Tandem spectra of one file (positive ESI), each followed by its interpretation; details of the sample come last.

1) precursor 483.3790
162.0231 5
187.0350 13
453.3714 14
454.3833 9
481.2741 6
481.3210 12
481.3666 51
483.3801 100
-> Best ion formula, uncertain: C30H52NaO3+. This scan alone may not settle the call. tR 8.6 min.

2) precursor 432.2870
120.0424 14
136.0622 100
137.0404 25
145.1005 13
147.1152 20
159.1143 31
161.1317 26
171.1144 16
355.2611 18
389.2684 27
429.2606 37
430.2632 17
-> By mass alone: 161.1317 C12H17+, 145.1005 C11H13+. No confident formula. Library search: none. tR 5.9 min.

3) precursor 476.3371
149.0944 13 C10H13O+
159.1159 15 C12H15+
185.1313 13 C14H17+
187.1462 16 C14H19+
409.3123 12
423.2957 12
431.2438 19
440.3175 25 C28H42NO3+
441.3011 28 C28H41O4+
447.2439 23
449.2562 28
458.3272 100 C28H44NO4+
459.3305 33
476.3386 53
-> Best ion formula, uncertain: C28H46NO5+. Confidence 0.55. tR 6.0 min.

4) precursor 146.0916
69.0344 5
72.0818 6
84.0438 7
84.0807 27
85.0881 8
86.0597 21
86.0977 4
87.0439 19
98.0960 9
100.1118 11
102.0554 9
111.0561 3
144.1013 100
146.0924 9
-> Ion formula C5H12N3O2+; adduct and structure open. Some main peaks are unassigned, so the spectrum may be mixed. tR 0.4 min.

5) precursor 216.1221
67.0570 5
76.0412 4
79.0548 13 C6H7+
81.0704 100 C6H9+
82.0735 6
91.0539 5 C7H7+
93.0713 8
95.0514 3
95.0860 39 C7H11+
96.0886 4
99.0803 74 C6H11O+
105.0444 5
123.0800 5 C8H11O+
141.0892 3
-> Ion formula C10H18NO4+; adduct and structure open. Likely class: Carboxylic acids and derivatives. This scan alone may not settle the call. Confidence 0.95. tR 3.8 min.

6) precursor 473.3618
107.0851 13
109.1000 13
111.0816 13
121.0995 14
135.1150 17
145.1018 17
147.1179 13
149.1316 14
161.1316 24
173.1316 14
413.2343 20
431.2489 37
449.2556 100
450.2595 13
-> By mass alone: 173.1316 C13H17+, 161.1316 C12H17+, 149.1316 C11H17+, 145.1018 C11H13+, 107.0851 C8H11+. No confident formula. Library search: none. tR 5.9 min.

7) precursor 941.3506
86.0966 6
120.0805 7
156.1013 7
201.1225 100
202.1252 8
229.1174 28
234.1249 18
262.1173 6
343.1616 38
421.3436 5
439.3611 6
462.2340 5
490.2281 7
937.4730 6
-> By mass alone: 120.0805 C8H10N+, 86.0966 C5H12N+. No confident formula. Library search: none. tR 4.9 min.

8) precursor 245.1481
86.0961 11 C5H12N+
109.0386 4 C5H5N2O+
110.0242 6 C5H4NO2+
117.0529 9 C5H9O3+
127.0492 100 C5H7N2O2+
128.0515 5
132.0649 17 C5H10NO3+
234.9492 7
-> Best ion formula, uncertain: C11H21N2O4+. Confidence 0.72. tR 1.9 min.
Structure candidates for C11H20N2O4 [M+H]+, most likely first: CC(C)CC(N)C(=O)N1CC(O)CC1C(=O)O (11%); isoleucyl-hydroxyproline, CCC(C)C(N)C(=O)N1CC(O)CC1C(=O)O (6%); other (83%)

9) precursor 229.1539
70.0660 15 C4H8N+
84.0826 7
96.0800 6 C6H10N+
113.0336 5 C4H5N2O2+
114.0547 7 C5H8NO2+
116.0726 6
124.0769 8
138.0209 5
142.0848 100 C7H12NO2+
143.0898 6
162.0537 6
170.0815 5 C8H12NO3+
174.0461 6
229.1547 70 precursor
-> [M]+ of C11H21N2O3; best candidate, uncertain: Tmap, CC(C(=O)N1CCCC1C(=O)[O-])[N+](C)(C)C. Confidence 0.67. tR 1.0 min.
Structure candidates, most likely first: Tmap, CC(C(=O)N1CCCC1C(=O)[O-])[N+](C)(C)C as [M]+ (67%); C[N+](C)(C)CCC(=O)N1CCCC1C(=O)O as [M]+ (in silico) (3%); other (30%)

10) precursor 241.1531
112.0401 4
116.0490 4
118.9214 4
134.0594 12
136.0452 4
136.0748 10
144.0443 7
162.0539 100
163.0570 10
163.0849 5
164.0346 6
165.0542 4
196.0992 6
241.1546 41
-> Best ion formula, uncertain: C12H21N2O3+. The call may need more than this one scan. Some main peaks are unassigned, so the spectrum may be mixed. tR 1.0 min.

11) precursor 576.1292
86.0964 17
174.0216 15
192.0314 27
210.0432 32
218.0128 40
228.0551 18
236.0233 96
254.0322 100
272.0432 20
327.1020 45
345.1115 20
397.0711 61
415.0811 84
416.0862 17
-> By mass alone: 86.0964 C5H12N+. Possible markers: 86.0964 (leucine or isoleucine immonium). No confident formula. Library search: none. tR 3.4 min.

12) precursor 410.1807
123.0437 5 C7H7O2+
177.0544 4 C10H9O3+
189.1261 10 C13H17O+
190.0869 5 C11H12NO2+
201.1223 5
206.1181 5 C12H16NO2+
217.1218 19 C14H17O2+
218.1162 44 C13H16NO2+
219.1232 6 C10H19O5+
234.1479 100 C14H20NO2+
235.1519 11
407.2011 6
408.2740 11
410.1847 10
-> Best ion formula, uncertain: C20H28NO8+. Confidence 0.73. tR 4.7 min.

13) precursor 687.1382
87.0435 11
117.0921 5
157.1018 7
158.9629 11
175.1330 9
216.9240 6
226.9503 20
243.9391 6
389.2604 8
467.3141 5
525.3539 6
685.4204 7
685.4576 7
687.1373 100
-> By mass alone: 157.1018 C12H13+, 87.0435 C4H7O2+. No confident formula. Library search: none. tR 12.0 min.

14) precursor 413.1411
70.0666 11
72.0819 10
84.0805 11 C5H10N+
86.0968 17 C5H12N+
102.0539 9 C4H8NO2+
110.0709 20 C5H8N3+
120.0788 15
129.1014 18 C6H13N2O+
130.0857 11 C6H12NO2+
136.0614 100 C5H6N5+
156.0745 13
162.0408 60 C6H4N5O+
229.1542 16
281.0979 36 C10H13N6O4+
-> [M+H]+ of C15H20N6O8; best candidate, uncertain: N6-Threonylcarbamoyladenosine, CC(O)C(NC(=O)Nc1ncnc2c1ncn2C1OC(CO)C(O)C1O)C(=O)O. Likely class: Purine nucleosides. Confidence 0.68. tR 3.4 min.
Structure candidates for C15H20N6O8 [M+H]+, most likely first: N6-Threonylcarbamoyladenosine, CC(O)C(NC(=O)Nc1ncnc2c1ncn2C1OC(CO)C(O)C1O)C(=O)O (68%); CC(O)C(NC(=O)Nc1ncnc2nc[nH]c12)C(=O)OC1OC(CO)C(O)C1O (3%); other (29%)

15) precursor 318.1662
84.0446 12 C4H6NO+
84.0815 25 C5H10N+
86.0969 19 C5H12N+
102.0556 20 C4H8NO2+
110.0723 21
129.1023 16 C6H13N2O+
130.0855 14 C6H12NO2+
132.1016 22 C6H14NO2+
141.0650 26 C6H9N2O2+
159.0772 29
201.1202 12
211.0822 15
227.0871 100
228.0929 10
-> C13H24N3O6+; most likely C13H23N3O6 as [M+H]+. No structure assigned. Confidence 0.87. tR 3.1 min.

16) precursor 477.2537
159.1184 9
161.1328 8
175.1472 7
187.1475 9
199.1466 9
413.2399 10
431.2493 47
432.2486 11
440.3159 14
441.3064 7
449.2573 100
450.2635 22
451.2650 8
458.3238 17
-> Losses from the precursor: CO to 449.2573, CH2O2 to 431.2493. By mass alone: 161.1328 C12H17+. No confident formula. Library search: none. tR 6.0 min.

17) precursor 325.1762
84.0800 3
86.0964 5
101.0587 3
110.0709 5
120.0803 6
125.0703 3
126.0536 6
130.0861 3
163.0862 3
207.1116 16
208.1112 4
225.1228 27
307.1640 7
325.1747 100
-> Losses from the precursor: H2O to 307.1640. By mass alone: 120.0803 C8H10N+, 86.0964 C5H12N+, 84.0800 C5H10N+. Possible markers: 120.0803 (phenylalanine immonium), 86.0964 (leucine or isoleucine immonium). Candidate ion formulas, none certain: C16H25N2O5+, score 0.43. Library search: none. tR 3.6 min.

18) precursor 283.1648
83.0609 21 C4H7N2+
84.0807 14 C5H10N+
86.0949 8 C5H12N+
101.0586 11 C5H9O2+
110.0712 32
120.0806 30 C8H10N+
129.1003 9
136.0637 18
138.0535 8 C7H8NO2+
175.1188 10
181.0956 7 C9H13N2O2+
183.1124 56 C9H15N2O2+
281.1487 9
283.1648 100 precursor
-> Best ion formula, uncertain: C14H23N2O4+. Another ion of the same compound would help confirm this. Confidence 0.80. tR 3.3 min.

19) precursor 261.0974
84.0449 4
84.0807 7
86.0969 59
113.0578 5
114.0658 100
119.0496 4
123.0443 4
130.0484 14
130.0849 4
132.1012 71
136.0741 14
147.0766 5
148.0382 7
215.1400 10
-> Candidate ion formulas, none certain: C12H13N4O3+, score 0.74. The first would be C12H12N4O3 as [M+H]+. If C12H13N4O3+: peaks explained: 148.0382 C8H6NO2+, 130.0484 C5H8NO3+, 123.0443 C7H7O2+, 114.0658 C4H8N3O+, 84.0449 C4H6NO+. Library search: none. tR 0.7 min.

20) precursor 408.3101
107.0849 8 C8H11+
133.1001 10 C10H13+
135.1147 9
145.1024 9
197.1320 11 C15H17+
213.1608 16
227.1798 10
259.1670 9
325.2532 15 C23H33O+
335.2322 9
353.2469 18
355.2639 100 C24H35O2+
356.2690 17
371.2568 11
-> C24H42NO4+; most likely C24H38O4 as [M+NH4]+. No structure assigned. Likely class: Steroids and steroid derivatives. Confidence 0.86. tR 5.2 min.
Structure candidates, most likely first: 7alpha-hydroxy-3-oxo-5beta-cholan-24-oate, CC(CCC(=O)O)C1CCC2C3C(O)CC4CC(=O)CCC4(C)C3CCC12C as [M+NH4]+ (11%); CC(CCC(=O)O)C1CCC2C3C(O)CC4CC(N)CCC4(C)C3CC(O)C12C as [M+H]+ (9%); 3a,7k-chenodeoxy-cholic-acid, CC(CCC(=O)O)C1CCC2C3C(=O)CC4CC(O)CCC4(C)C3CCC12C as [M+NH4]+ (6%); 12alpha-hydroxy-3-oxo-5beta-cholan-24-oate, CC(CCC(=O)O)C1CCC2C3CCC4CC(=O)CCC4(C)C3CC(O)C12C as [M+NH4]+ (6%); other (68%)

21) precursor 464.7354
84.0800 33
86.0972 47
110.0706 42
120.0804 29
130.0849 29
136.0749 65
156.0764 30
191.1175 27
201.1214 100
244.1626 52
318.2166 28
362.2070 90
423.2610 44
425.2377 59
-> By mass alone: 120.0804 C8H10N+, 86.0972 C5H12N+, 84.0800 C5H10N+. Possible markers: 120.0804 (phenylalanine immonium), 86.0972 (leucine or isoleucine immonium), 84.0800 (lysine or pipecolate immonium). No confident formula. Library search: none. tR 3.5 min.

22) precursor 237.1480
79.0556 3
109.0646 3
117.0669 3
123.0831 3
135.0799 100 C9H11O+
136.0835 11
146.0606 2
181.0859 15 C10H13O3+
-> Best ion formula, uncertain: C14H21O3+. The call may need more than this one scan. Confidence 0.67. tR 4.9 min.

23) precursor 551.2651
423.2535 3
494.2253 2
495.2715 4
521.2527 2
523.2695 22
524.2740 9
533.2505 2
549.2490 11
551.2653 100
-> Losses from the precursor: CO to 523.2695, CH2O to 521.2527. No confident formula. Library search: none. tR 8.3 min.

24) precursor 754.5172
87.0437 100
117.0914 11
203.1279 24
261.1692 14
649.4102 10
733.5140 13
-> By mass alone: 117.0914 C6H13O2+, 87.0437 C4H7O2+. No confident formula. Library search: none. tR 10.1 min.

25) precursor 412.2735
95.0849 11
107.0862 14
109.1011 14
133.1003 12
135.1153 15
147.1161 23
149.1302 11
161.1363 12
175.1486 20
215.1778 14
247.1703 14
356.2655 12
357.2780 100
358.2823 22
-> By mass alone: 147.1161 C11H15+, 133.1003 C10H13+, 109.1011 C8H13+, 107.0862 C8H11+, 95.0849 C7H11+. No confident formula. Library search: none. tR 6.6 min.

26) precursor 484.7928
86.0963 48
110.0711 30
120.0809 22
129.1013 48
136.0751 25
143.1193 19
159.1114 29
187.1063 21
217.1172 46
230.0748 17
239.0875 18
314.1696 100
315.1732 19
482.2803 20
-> By mass alone: 120.0809 C8H10N+, 86.0963 C5H12N+. Possible markers: 120.0809 (phenylalanine immonium), 86.0963 (leucine or isoleucine immonium). No confident formula. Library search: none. tR 3.9 min.

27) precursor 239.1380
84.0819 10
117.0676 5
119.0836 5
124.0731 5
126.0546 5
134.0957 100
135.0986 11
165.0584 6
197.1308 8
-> By mass alone: 134.0957 C9H12N+. Candidate ion formulas, none certain: C12H19N2O3+, score 0.09. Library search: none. tR 4.1 min.

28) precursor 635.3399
86.0970 35 C5H12N+
120.0802 37 C8H10N+
133.0599 48 C4H9N2O3+
199.1797 96 C11H23N2O+
227.1752 100 C12H23N2O2+
228.1778 15
231.1124 18 C13H15N2O2+
243.1340 24
249.1229 38 C13H17N2O3+
277.1179 19
280.1278 66 C13H18N3O4+
356.2177 60
452.2202 16
635.3444 20 precursor
-> C30H47N6O9+; most likely C30H46N6O9 as [M+H]+. No structure assigned. Confidence 0.90. tR 4.1 min.

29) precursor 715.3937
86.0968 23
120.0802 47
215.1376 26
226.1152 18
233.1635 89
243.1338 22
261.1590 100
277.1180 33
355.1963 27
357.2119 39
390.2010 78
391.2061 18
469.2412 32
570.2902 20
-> By mass alone: 120.0802 C8H10N+, 86.0968 C5H12N+. Possible markers: 120.0802 (phenylalanine immonium), 86.0968 (leucine or isoleucine immonium). No confident formula. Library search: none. tR 4.3 min.

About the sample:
Sample origin: Mus musculus
Instrument: maXis
Study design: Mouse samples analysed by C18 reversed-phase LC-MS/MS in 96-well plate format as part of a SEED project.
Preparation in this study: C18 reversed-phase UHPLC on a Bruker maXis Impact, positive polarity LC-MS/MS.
Sample metadata: method: C18 reversed-phase UHPLC, positive mode, maXis Impact
Title: SEED - select analysis files
Tags: SEED
MassIVE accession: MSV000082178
